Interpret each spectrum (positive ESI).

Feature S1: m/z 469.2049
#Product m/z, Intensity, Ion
97.0287, 13, C5H5O2+
99.0432, 19, C5H7O2+
103.0395, 21, C4H7O3+
109.0268, 23, C4H6NaO2+
121.0613, 12, C6H10NaO+
127.0383, 100, C6H7O3+
145.0501, 55, C6H9O4+
159.1197, 11, 
187.0598, 18, C8H11O5+
187.1112, 13, C13H15O+
200.1056, 12, 
211.1148, 13, 
229.1232, 39, 
469.2085, 28, precursor
What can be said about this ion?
C21H34NaO10+; most likely C21H34O10 as [M+Na]+. No structure assigned. This scan alone may not settle the call. (p = 0.89). RT = 271 s

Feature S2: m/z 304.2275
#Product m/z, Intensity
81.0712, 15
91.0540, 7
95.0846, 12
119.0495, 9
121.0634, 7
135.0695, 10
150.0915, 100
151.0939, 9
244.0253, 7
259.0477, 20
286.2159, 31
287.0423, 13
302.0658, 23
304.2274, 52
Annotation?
Losses from the precursor: H2O to 286.2159. Tentative formulas, best first: C19H30NO2+ (score 0.86, explains 38%). Top candidate: [M+H]+ of C19H29NO2. If C19H30NO2+: fragment formulas: 286.2159 C19H28NO+, 150.0915 C9H12NO+, 119.0495 C8H7O+, 95.0846 C7H11+, 91.0540 C7H7+. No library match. RT = 268 s

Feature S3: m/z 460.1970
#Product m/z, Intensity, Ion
154.0499, 33, C7H8NO3+
171.0805, 7, C12H11O+
200.0910, 6, C9H14NO4+
210.0759, 38, C10H12NO4+
211.1301, 5, 
228.0866, 83, C10H14NO5+
229.0900, 10, 
373.1839, 13, 
415.1943, 52, 
416.1977, 9, 
442.1863, 100, C24H28NO7+
443.1901, 30, 
444.1905, 5, 
460.1953, 65, precursor
What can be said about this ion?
Ion formula probably C24H30NO8+. (p = 0.69). RT = 213 s

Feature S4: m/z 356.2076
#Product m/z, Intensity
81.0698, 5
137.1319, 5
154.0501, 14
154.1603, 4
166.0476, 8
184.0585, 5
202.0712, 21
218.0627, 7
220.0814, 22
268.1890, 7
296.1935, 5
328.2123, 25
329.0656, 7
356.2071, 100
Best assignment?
Losses from the precursor: CO to 328.2123. Tentative formulas, best first: C18H30NO6+ (score 0.61, explains 51%). If C18H30NO6+: fragments: 328.2123 C17H30NO5+, 220.0814 C8H14NO6+, 202.0712 C8H12NO5+, 154.0501 C7H8NO3+, 137.1319 C10H17+, 81.0698 C6H9+. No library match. RT = 290 s

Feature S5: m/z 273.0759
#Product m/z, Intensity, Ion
119.0481, 15, C8H7O+
147.0444, 31, C9H7O2+
153.0188, 100, C7H5O4+
167.0600, 12, 
185.0699, 11, 
195.0551, 27, 
203.0548, 6, 
225.0646, 8, 
231.0542, 15, 
243.0767, 47, 
244.0777, 6, 
259.0464, 6, 
271.0649, 7, 
273.0769, 14, precursor
Which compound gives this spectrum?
[M+H]+ of C15H12O5; a weak lead is naringenin, O=C1CC(c2ccc(O)cc2)Oc2cc(O)cc(O)c21 or something close to it. (p = 0.58). RT = 293 s.
Candidates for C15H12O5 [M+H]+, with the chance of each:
- naringenin, O=C1CC(c2ccc(O)cc2)Oc2cc(O)cc(O)c21: 0.26
- Naringenin chalcone, O=C(C=Cc1ccc(O)cc1)c1c(O)cc(O)cc1O: 0.11
- none of these: 0.63

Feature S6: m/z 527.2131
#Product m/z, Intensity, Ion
93.0699, 52, C7H9+
107.0850, 85, C8H11+
119.0846, 26, C9H11+
127.0388, 30, C6H7O3+
133.1019, 39, C10H13+
135.1161, 81, C10H15+
145.1011, 31, C11H13+
163.1128, 38, 
201.1267, 27, C14H17O+
215.1427, 35, C15H19O+
243.1383, 100, C16H19O2+
261.1486, 84, C16H21O3+
347.1466, 26, 
525.2256, 31, 
Identity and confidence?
Ion formula probably C25H35O12+. (p = 0.70). RT = 277 s

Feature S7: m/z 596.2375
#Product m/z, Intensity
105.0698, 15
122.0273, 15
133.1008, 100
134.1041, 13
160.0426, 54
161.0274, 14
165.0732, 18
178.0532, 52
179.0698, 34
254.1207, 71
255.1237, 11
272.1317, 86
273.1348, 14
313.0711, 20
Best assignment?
Losses from the precursor: C12H20O10 to 272.1317. Fragments with one fitting formula: 133.1008 C10H13+, 105.0698 C8H9+. No confident formula. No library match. RT = 220 s

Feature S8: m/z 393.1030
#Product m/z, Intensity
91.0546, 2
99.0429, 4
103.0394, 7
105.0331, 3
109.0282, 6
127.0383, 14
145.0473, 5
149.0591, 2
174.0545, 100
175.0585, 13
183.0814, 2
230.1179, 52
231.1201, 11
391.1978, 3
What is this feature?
Composition C15H21O12+; not identified further. This scan alone may not settle the call. Much of the strong signal is not assigned to this ion. RT = 228 s

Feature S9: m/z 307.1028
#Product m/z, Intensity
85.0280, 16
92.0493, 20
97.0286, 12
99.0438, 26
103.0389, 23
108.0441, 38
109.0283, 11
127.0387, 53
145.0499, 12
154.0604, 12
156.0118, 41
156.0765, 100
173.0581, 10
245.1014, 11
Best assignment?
Composition C12H19O9+; not identified further. This scan alone may not settle the call. Much of the strong signal is not assigned to this ion. RT = 262 s

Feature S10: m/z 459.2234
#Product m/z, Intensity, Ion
85.0285, 19, C4H5O2+
93.0696, 25, C7H9+
103.0406, 21, 
107.0853, 52, C8H11+
109.0287, 19, C6H5O2+
121.1005, 31, C9H13+
127.0385, 100, C6H7O3+
135.1164, 81, C10H15+
137.1328, 19, C10H17+
145.0492, 60, C6H9O4+
177.1637, 85, C13H21+
193.1586, 28, C13H21O+
444.2033, 31, 
456.1971, 45, 
Best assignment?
C22H35O10+; most likely C22H34O10 as [M+H]+. No structure assigned. (p = 0.77). RT = 263 s

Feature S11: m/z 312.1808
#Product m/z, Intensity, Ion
81.0703, 20, C6H9+
95.0850, 22, C7H11+
110.0244, 8, C5H4NO2+
128.0341, 18, C5H6NO3+
137.1322, 98, C10H17+
138.1355, 11, 
140.0340, 36, C6H6NO3+
158.0447, 34, C6H8NO4+
176.0558, 29, C6H10NO5+
188.0554, 27, C7H10NO5+
256.1175, 6, C12H18NO5+
300.0503, 25, 
301.0585, 41, 
312.1808, 100, precursor
What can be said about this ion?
C16H26NO5+; most likely C16H25NO5 as [M+H]+. No structure assigned. (p = 0.73). RT = 231 s

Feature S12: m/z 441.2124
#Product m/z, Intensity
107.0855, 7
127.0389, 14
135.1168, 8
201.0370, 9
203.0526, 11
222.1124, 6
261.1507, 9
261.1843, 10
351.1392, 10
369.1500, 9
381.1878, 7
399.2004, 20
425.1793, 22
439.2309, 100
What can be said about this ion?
Losses from the precursor: C2H2O to 399.2004. Fragments with one fitting formula: 135.1168 C10H15+, 127.0389 C6H7O3+, 107.0855 C8H11+. No confident formula. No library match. RT = 249 s

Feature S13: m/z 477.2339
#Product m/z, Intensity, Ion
97.0287, 9, C5H5O2+
103.0386, 22, C4H7O3+
107.0855, 28, C8H11+
127.0389, 64, C6H7O3+
135.1166, 100, C10H15+
136.1203, 12, 
137.0957, 11, C9H13O+
145.0493, 36, C6H9O4+
153.1273, 70, C10H17O+
154.1315, 8, 
163.0594, 11, C6H11O5+
171.1384, 15, C10H19O2+
289.0529, 8, 
318.0976, 27, 
Best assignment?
C22H37O11+; most likely C22H36O11 as [M+H]+. No structure assigned. (p = 0.81). RT = 262 s

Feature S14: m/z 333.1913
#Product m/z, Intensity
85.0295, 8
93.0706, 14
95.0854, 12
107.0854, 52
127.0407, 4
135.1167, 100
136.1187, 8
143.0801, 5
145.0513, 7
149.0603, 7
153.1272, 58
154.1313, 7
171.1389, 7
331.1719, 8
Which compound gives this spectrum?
Losses from the precursor: C6H12O6 to 153.1272. Fragments with one fitting formula: 153.1272 C10H17O+, 135.1167 C10H15+, 107.0854 C8H11+, 95.0854 C7H11+. Tentative formulas, best first: C16H29O7+ (score 0.29, explains 43%). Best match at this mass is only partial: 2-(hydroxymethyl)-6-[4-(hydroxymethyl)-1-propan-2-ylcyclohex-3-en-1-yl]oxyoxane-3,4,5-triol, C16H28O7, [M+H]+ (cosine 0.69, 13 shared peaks). RT = 241 s

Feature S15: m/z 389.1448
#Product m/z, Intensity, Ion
155.0708, 3, 
167.0701, 100, C9H11O3+
168.0734, 11, 
181.0857, 5, C10H13O3+
191.0702, 5, C11H11O3+
209.0812, 21, C11H13O4+
210.0852, 2, 
227.0909, 8, C11H15O5+
233.0799, 3, 
What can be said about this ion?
C17H25O10+; most likely C17H24O10 as [M+H]+. No structure assigned. (p = 0.84). RT = 221 s

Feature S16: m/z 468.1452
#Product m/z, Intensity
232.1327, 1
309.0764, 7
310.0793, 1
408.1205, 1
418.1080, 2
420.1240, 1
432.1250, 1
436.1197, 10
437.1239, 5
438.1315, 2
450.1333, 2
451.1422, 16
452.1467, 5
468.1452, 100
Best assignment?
Losses from the precursor: H2O to 450.1333. Tentative formulas, best first: C25H23FNO7+ (score 0.47, explains 72%); C16H26N3O13+ (score 0.15, explains 70%). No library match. RT = 297 s

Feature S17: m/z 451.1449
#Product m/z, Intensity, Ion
85.0274, 10, C4H5O2+
97.0294, 13, 
99.0440, 18, C5H7O2+
103.0384, 12, C4H7O3+
109.0296, 18, 
127.0386, 100, C6H7O3+
128.0444, 6, 
145.0504, 24, 
169.0503, 5, C8H9O4+
187.0606, 12, C8H11O5+
200.1051, 9, 
268.2278, 11, 
271.0798, 13, 
287.0871, 5, 
Annotation?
Ion formula probably C18H27O13+. This scan alone may not settle the call. (p = 0.79). RT = 272 s.
Candidates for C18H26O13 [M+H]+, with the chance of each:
- Cc1occc(=O)c1OC1OC(CO)C(OC2OC(CO)C(O)C(O)C2O)C(O)C1O: 0.11
- none of these: 0.89

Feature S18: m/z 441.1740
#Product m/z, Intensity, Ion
93.0698, 55, C7H9+
107.0853, 88, C8H11+
115.0382, 25, C5H7O3+
127.0388, 32, C6H7O3+
133.0997, 26, 
135.1165, 100, C10H15+
137.0961, 20, C9H13O+
193.1614, 31, 
231.1380, 20, C15H19O2+
261.1494, 38, C16H21O3+
279.1609, 25, 
397.1839, 73, C18H30NaO8+
439.2334, 45, 
441.1728, 67, precursor
Which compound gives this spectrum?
C19H30NaO10+; most likely C19H30O10 as [M+Na]+. No structure assigned. This scan alone may not settle the call. (p = 0.77). RT = 261 s

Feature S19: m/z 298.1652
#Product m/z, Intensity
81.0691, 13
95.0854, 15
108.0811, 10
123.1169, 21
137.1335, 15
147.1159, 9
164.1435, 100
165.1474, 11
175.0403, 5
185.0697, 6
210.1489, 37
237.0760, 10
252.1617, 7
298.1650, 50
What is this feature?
Losses from the precursor: C8H13NO5 to 95.0854. Tentative formulas, best first: C15H24NO5+ (score 0.80, explains 42%). Top candidate: [M+H]+ of C15H23NO5. If C15H24NO5+: fragment formulas: 210.1489 C12H20NO2+, 164.1435 C11H18N+, 147.1159 C11H15+, 123.1169 C9H15+, 108.0811 C7H10N+, 95.0854 C7H11+, 81.0691 C6H9+. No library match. RT = 287 s

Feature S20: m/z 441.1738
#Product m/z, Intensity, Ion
127.0379, 12, C6H7O3+
193.0492, 100, C10H9O4+
194.0508, 12, 
243.0482, 12, C8H12NaO7+
245.0619, 17, 
287.0369, 49, C9H12NaO9+
289.0527, 76, C9H14NaO9+
363.0723, 13, 
395.1666, 18, C18H28NaO8+
397.1860, 19, 
407.0597, 36, 
439.1553, 30, 
439.2607, 12, 
441.1722, 50, precursor
Which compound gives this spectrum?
C19H30NaO10+; most likely C19H30O10 as [M+Na]+. No structure assigned. This scan alone may not settle the call. (p = 0.85). RT = 233 s.
Candidates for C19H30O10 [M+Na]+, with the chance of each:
- CC(C)C1=CC(OC2OC(COC(=O)CC(=O)O)C(O)C(O)C2O)C(C)(O)CC1: 0.14
- C=CC(C)(O)CCC=C(C)COC1OC(COC(=O)CC(=O)O)C(O)C(O)C1O (in silico): 0.04
- none of these: 0.82

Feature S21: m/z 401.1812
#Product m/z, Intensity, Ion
107.0855, 12, C8H11+
121.0993, 10, 
135.1165, 13, C10H15+
153.0544, 58, C8H9O3+
153.1282, 14, C10H17O+
159.0419, 25, 
165.0180, 20, C8H5O4+
167.0350, 19, 
167.0703, 100, C9H11O3+
181.0499, 15, C9H9O4+
219.0650, 12, C12H11O4+
254.0819, 12, 
284.0920, 10, 
373.1285, 10, 
Which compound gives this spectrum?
C19H29O9+; most likely C19H28O9 as [M+H]+. No structure assigned. This scan alone may not settle the call. (p = 0.82). RT = 235 s

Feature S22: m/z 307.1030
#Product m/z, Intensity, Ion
69.0342, 4, C4H5O+
81.0333, 8, C5H5O+
85.0281, 28, C4H5O2+
97.0272, 22, 
99.0448, 43, C5H7O2+
103.0389, 55, C4H7O3+
104.0434, 4, 
109.0267, 23, 
119.0852, 4, C9H11+
127.0390, 100, C6H7O3+
128.0428, 10, 
145.0466, 19, 
177.0527, 6, 
187.0624, 7, 
What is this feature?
Ion formula probably C12H19O9+. The call may need more than this one scan. (p = 0.64). RT = 227 s.
Candidates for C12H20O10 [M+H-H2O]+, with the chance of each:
- CC(O)(CC(=O)O)CC(=O)OCC1OC(O)C(O)C(O)C1O: 0.21
- none of these: 0.79

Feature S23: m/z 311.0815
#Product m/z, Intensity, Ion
92.0499, 17, C6H6N+ (piece *c1ccc(N)cc1)
108.0441, 47, C6H6NO+
125.0564, 5, C2H9N2O4+
141.0558, 6, 
154.0611, 16, C6H8N3O2+ (piece *Nc1cc(OC)nc(OC)n1)
155.0695, 13, C8H11O3+
156.0110, 39, C6H6NO2S+ (piece *S(=O)(=O)c1ccc(N)cc1)
156.0764, 100, C6H10N3O2+ (piece *Nc1cc(OC)nc(OC)n1)
157.0789, 8, 
173.0583, 7, 
218.0248, 8, 
230.0809, 6, 
245.1016, 10, 
311.0818, 19, precursor
Identity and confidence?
[M+H]+ of C12H14N4O4S, probably Sulfadimethoxine, COc1cc(NS(=O)(=O)c2ccc(N)cc2)nc(OC)n1. Class: Benzene and substituted derivatives. (p = 0.77). RT = 263 s.
Candidates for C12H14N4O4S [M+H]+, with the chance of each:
- Sulfadimethoxine, COc1cc(NS(=O)(=O)c2ccc(N)cc2)nc(OC)n1: 0.77
- sulphamoprine, COc1cc(OC)nc(NS(=O)(=O)c2ccc(N)cc2)n1: 0.09
- Sulfadoxine, COc1ncnc(NS(=O)(=O)c2ccc(N)cc2)c1OC: 0.05
- none of these: 0.09

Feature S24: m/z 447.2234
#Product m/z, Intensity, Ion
85.0299, 25, 
93.0696, 38, C7H9+
99.0433, 21, C5H7O2+
103.0394, 16, C4H7O3+
107.0851, 16, C8H11+
109.0273, 28, 
121.1004, 63, C9H13+
127.0388, 100, C6H7O3+
145.0491, 43, C6H9O4+
149.0956, 45, C10H13O+
150.0780, 38, 
179.0714, 15, 
271.0822, 15, 
292.1383, 16, 
What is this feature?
C21H35O10+; most likely C21H34O10 as [M+H]+. No structure assigned. (p = 0.81). RT = 224 s

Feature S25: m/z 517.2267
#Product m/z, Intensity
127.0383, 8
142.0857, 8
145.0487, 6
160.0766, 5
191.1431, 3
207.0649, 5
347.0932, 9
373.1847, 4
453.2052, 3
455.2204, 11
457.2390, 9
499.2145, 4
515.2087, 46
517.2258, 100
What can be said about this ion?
Ion formula probably C22H38NaO12+. RT = 225 s

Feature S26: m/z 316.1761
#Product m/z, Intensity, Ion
95.0865, 12, 
137.1320, 15, C10H17+
149.0614, 8, 
164.1432, 55, C11H18N+
165.1292, 18, 
175.0401, 10, 
182.1537, 16, C11H20NO+
210.1486, 20, C12H20NO2+
272.0582, 13, 
288.0506, 9, 
298.1648, 100, C15H24NO5+
299.1668, 15, 
303.0736, 11, 
316.1759, 10, precursor
What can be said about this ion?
Ion formula probably C15H26NO6+. (p = 0.59). RT = 295 s

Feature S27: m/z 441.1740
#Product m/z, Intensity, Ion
107.0855, 23, C8H11+
127.0390, 33, C6H7O3+
133.1008, 36, C10H13+
137.0966, 22, C9H13O+
151.1119, 23, C10H15O+
191.1427, 41, C13H19O+
243.0487, 17, 
245.0670, 15, 
258.1128, 35, 
287.0381, 78, C9H12NaO9+
289.0538, 100, C9H14NaO9+
355.1739, 17, C18H27O7+
397.1829, 42, C18H30NaO8+
441.1735, 94, precursor
What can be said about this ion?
C19H30NaO10+; most likely C19H30O10 as [M+Na]+. No structure assigned. This scan alone may not settle the call. (p = 0.92). RT = 238 s.
Candidates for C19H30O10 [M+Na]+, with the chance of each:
- CC(C)C1=CC(OC2OC(COC(=O)CC(=O)O)C(O)C(O)C2O)C(C)(O)CC1: 0.15
- C=CC(C)(O)CCC=C(C)COC1OC(COC(=O)CC(=O)O)C(O)C(O)C1O (in silico): 0.04
- none of these: 0.81

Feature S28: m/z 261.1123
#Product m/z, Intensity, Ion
103.0535, 9, C8H7+
105.0447, 5, 
131.0488, 100, C9H7O+
132.0504, 6, 
142.0648, 8, 
158.9946, 3, 
159.0436, 8, C10H7O2+
160.0759, 11, 
161.0622, 4, 
189.0080, 3, 
189.0536, 82, C11H9O3+
190.0570, 6, 
202.0255, 4, 
244.0625, 5, 
What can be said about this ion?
[M+H]+ of C15H16O4; a weak lead is Isomeranzin, COc1ccc2ccc(=O)oc2c1CC(=O)C(C)C or something close to it. Class: Coumarins and derivatives. (p = 0.55). RT = 260 s.
Candidates, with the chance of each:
- Meranzin, COc1ccc2ccc(=O)oc2c1CC(O)C(C)(C)O as [M+H-H2O]+: 0.13
- Isomeranzin, COc1ccc2ccc(=O)oc2c1CC(=O)C(C)C as [M+H]+: 0.09
- Meranzin, COc1ccc2ccc(=O)oc2c1CC1OC1(C)C as [M+H]+: 0.08
- none of these: 0.70

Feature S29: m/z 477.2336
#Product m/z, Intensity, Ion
85.0283, 12, C4H5O2+
97.0287, 11, C5H5O2+
99.0436, 13, C5H7O2+
103.0388, 43, C4H7O3+
107.0855, 14, C8H11+
109.0279, 9, C6H5O2+
127.0386, 100, C6H7O3+
128.0424, 7, 
135.1167, 35, C10H15+
145.0495, 64, C6H9O4+
153.1275, 17, C10H17O+
163.0598, 16, C6H11O5+
271.0813, 8, C12H15O7+
318.0978, 19, 
Annotation?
C22H37O11+; most likely C22H36O11 as [M+H]+. No structure assigned. Class: Saccharolipids. (p = 0.84). RT = 263 s

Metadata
Source given for the study: food metagenome
MS platform: maXis
Preparation in this study: Standard ethanol extraction; C18 reversed-phase UHPLC; Bruker maXis Impact QTOF, positive polarity data-dependent LC-MS/MS.
Extract: ethanol
Method: dilution 1x
Project: GFOP - Food - Plate16 fruit/veg
Repository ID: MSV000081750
